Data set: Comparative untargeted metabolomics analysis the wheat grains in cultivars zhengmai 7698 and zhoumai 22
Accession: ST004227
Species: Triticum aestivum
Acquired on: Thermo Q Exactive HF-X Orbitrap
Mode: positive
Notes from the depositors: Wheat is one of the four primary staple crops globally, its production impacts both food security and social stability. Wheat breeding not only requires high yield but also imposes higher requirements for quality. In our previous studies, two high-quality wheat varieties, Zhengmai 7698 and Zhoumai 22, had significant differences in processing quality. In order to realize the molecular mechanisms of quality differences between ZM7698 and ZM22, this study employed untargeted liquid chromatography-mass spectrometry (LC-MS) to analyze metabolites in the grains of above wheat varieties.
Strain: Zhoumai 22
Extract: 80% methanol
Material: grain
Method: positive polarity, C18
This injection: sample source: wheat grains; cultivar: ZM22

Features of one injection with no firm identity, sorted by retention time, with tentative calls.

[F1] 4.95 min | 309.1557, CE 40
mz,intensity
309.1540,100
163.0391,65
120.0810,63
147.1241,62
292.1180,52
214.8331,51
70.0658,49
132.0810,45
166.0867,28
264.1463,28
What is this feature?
Ranked ion formulas (unconfirmed): C14H21N4O4+ (76% of fragment height). Fragments with one fitting formula: 147.1241 C5H15N4O+, 132.0810 C9H10N+, 120.0810 C8H10N+, 70.0658 C4H8N+. Commonly read as 120.0810 (phenylalanine immonium), 70.0658 (proline immonium), though other structures fit.

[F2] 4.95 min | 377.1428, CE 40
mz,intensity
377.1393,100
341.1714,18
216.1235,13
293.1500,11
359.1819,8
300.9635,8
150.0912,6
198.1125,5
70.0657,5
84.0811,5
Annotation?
Fragments with one fitting formula: 84.0811 C5H10N+, 70.0657 C4H8N+. Commonly read as 84.0811 (lysine or pipecolate immonium), 70.0657 (proline immonium), though other structures fit. The spectrum may be mixed.

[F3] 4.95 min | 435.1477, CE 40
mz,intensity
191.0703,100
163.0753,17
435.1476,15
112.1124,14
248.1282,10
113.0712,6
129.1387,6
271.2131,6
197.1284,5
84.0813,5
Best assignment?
Fragments with one fitting formula: 129.1387 C7H17N2+, 113.0712 C5H9N2O+, 112.1124 C7H14N+, 84.0813 C5H10N+. The spectrum may be mixed.

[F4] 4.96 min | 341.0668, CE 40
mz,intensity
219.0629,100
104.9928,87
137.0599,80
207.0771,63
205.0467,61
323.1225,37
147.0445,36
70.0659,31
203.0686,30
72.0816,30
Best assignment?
Fragments with one fitting formula: 72.0816 C4H10N+, 70.0659 C4H8N+. Commonly read as 70.0659 (proline immonium), though other structures fit. The spectrum may be mixed.

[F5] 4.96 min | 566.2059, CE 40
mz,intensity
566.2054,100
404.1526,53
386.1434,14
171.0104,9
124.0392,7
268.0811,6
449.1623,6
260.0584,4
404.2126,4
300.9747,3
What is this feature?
Tentative composition C21H37NNaO15+. Confidence 0.66.
Peaks: m/z 124.0392 C6H6NO2+ | m/z 386.1434 C15H25NNaO9+ (loss of C6H12O6) | m/z 404.1526 C15H27NNaO10+ (loss of C6H10O5) | m/z 404.2126 C15H34NO11+ (loss of C6H3NaO4) | m/z 566.2054 C21H37NNaO15+ (precursor)

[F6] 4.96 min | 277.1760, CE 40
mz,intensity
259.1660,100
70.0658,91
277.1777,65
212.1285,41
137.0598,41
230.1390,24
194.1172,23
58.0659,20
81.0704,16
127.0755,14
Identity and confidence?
Tentative composition C12H25N2O5+. Confidence 0.78. The spectrum may be mixed.
Peaks: m/z 58.0659 C3H8N+ | m/z 70.0658 C4H8N+ | m/z 81.0704 C6H9+ (loss of C6H16N2O5) | m/z 127.0755 C7H11O2+ (loss of C5H14N2O3) | m/z 137.0598 C8H9O2+ (loss of C4H16N2O3) | m/z 194.1172 C11H16NO2+ (loss of CH9NO3) | m/z 212.1285 C11H18NO3+ (loss of CH7NO2) | m/z 230.1390 C11H20NO4+ (loss of CH5NO) | m/z 259.1660 C12H23N2O4+ (loss of H2O) | m/z 277.1777 C12H25N2O5+ (precursor)

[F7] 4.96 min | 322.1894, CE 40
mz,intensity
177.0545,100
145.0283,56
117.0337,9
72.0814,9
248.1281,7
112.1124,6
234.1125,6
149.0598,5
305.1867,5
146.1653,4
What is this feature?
Fragments with one fitting formula: 112.1124 C7H14N+, 72.0814 C4H10N+. The spectrum may be mixed.

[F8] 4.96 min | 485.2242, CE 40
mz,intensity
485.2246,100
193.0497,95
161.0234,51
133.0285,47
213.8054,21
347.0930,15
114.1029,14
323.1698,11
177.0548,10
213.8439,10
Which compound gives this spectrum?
Ion C21H33N4O9+, likely [M+H]+ of C21H32N4O9; structure open. Confidence 0.81. The spectrum may be mixed.
Peaks: m/z 114.1029 C5H12N3+ | m/z 133.0285 C8H5O2+ | m/z 161.0234 C9H5O3+ | m/z 177.0548 C10H9O3+ | m/z 193.0497 C10H9O4+ | m/z 485.2246 C21H33N4O9+ (precursor)
